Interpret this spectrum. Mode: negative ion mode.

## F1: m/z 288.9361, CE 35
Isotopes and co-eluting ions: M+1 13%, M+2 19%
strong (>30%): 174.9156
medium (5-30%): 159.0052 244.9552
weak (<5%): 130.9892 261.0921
Likely inorganic or metal-containing ion. This scan alone may not settle the call. (p = 0.78). Elutes at 9.2 min.

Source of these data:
Listed for the study as a whole: Petroselinum crispum, blank sample
Acquired on: LTQ-FT (Thermo Fisher Scientific)
Sample: tissue: shoot; cultivar: Paramount; organism: Petroselinum crispum; treatment: greenhouse grown
Project: LC-MS analysis of parsley
